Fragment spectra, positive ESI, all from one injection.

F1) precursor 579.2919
MZ:121.1034 int:54 / MZ:146.0608 int:87 / MZ:149.0287 int:54 / MZ:174.0533 int:63 / MZ:229.1579 int:71 ion:C16H21O+ / MZ:251.1973 int:54 ion:C14H28NaO2+ / MZ:290.6800 int:58 / MZ:301.1411 int:1000 ion:C16H22NaO4+ / MZ:302.1454 int:225 / MZ:304.1770 int:54 / MZ:319.2205 int:54 / MZ:421.1900 int:61 / MZ:577.3298 int:60 / MZ:577.3683 int:143.
What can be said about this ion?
Best ion formula, uncertain: C32H44NaO8+. RT 7.0 min.

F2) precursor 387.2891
MZ:107.0843 int:978 / MZ:119.0849 int:543 ion:C9H11+ / MZ:121.1009 int:599 ion:C9H13+ / MZ:133.1022 int:528 / MZ:135.1168 int:876 ion:C10H15+ / MZ:147.1173 int:590 ion:C11H15+ / MZ:159.1177 int:572 ion:C12H15+ / MZ:161.1311 int:1000 / MZ:165.0902 int:663 ion:C10H13O2+ / MZ:187.1503 int:728 / MZ:199.1494 int:705 / MZ:227.1809 int:594 / MZ:337.2509 int:726 ion:C24H33O+ / MZ:371.2941 int:730.
Identity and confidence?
Composition C25H39O3+; not identified further. Class: Steroids and steroid derivatives. RT 7.1 min.

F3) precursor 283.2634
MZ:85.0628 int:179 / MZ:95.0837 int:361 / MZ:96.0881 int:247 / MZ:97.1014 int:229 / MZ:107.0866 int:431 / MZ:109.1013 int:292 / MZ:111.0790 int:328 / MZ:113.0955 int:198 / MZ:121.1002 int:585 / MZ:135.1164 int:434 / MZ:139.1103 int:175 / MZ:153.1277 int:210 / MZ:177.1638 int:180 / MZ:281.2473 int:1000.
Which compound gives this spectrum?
Composition C18H35O2+; not identified further. A better scan would help confirm this. RT 7.1 min.

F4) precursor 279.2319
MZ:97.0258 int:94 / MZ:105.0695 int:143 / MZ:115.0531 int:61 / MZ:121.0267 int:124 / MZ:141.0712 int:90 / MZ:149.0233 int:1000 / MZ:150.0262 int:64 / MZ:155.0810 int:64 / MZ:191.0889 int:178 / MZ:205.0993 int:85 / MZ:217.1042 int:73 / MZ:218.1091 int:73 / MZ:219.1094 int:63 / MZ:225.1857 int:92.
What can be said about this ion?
Best ion formula, uncertain: C18H31O2+. Some main peaks are unassigned, so the spectrum may be mixed. RT 7.2 min.

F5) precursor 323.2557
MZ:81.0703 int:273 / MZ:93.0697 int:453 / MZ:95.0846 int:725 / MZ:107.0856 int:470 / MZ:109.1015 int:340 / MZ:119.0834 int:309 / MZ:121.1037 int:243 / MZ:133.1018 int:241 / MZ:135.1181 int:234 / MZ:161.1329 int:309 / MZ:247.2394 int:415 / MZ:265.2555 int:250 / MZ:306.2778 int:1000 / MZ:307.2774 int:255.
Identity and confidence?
By mass alone: 109.1015 C8H13+, 107.0856 C8H11+, 93.0697 C7H9+, 81.0703 C6H9+. RT 7.2 min.

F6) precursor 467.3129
MZ:109.0997 int:15 / MZ:149.0937 int:22 ion:C8H14NaO+ / MZ:151.0759 int:16 ion:C9H11O2+ / MZ:152.0841 int:13 / MZ:168.0360 int:13 / MZ:317.2450 int:155 ion:C19H34NaO2+ / MZ:318.2481 int:20 / MZ:321.2049 int:18 / MZ:339.2145 int:14 / MZ:357.2311 int:20 / MZ:371.2923 int:16 ion:C23H40NaO2+ / MZ:429.2998 int:16 ion:C27H41O4+ / MZ:464.3040 int:17 / MZ:467.3131 int:1000 ion:C28H44NaO4+ precursor.
What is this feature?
Best ion formula, uncertain: C28H44NaO4+. RT 7.2 min.

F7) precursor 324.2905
MZ:77.0379 int:284 ion:C6H5+ / MZ:81.0703 int:408 ion:C6H9+ / MZ:91.0536 int:411 ion:C7H7+ / MZ:93.0686 int:372 / MZ:95.0847 int:1000 ion:C7H11+ / MZ:98.0594 int:417 ion:C5H8NO+ / MZ:105.0693 int:285 ion:C8H9+ / MZ:107.0835 int:295 / MZ:109.0999 int:683 / MZ:119.0852 int:336 ion:C9H11+ / MZ:123.1167 int:363 ion:C9H15+ / MZ:133.0997 int:341 / MZ:306.2784 int:656 ion:C20H36NO+ / MZ:307.2716 int:461.
What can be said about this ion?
Ion C20H38NO2+, likely [M+H]+ of C20H37NO2; structure open. RT 7.2 min.

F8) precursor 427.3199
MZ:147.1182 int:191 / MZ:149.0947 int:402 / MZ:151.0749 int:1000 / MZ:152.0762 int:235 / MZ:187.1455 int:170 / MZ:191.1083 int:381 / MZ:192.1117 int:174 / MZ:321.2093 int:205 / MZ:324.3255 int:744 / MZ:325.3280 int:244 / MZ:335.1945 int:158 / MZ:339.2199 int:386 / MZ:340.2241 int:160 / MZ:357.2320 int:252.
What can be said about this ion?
Composition C28H43O3+; not identified further. Some main peaks are unassigned, so the spectrum may be mixed. RT 7.2 min.

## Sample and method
Organism or sample type: Mus musculus
MS platform: maXis
Method: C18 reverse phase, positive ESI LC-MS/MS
Treatment: drinking water only (control)
Material: feces
Treatment stage: Post-treatment
Time: day after treatment: d12
Keywords: Metabolomics
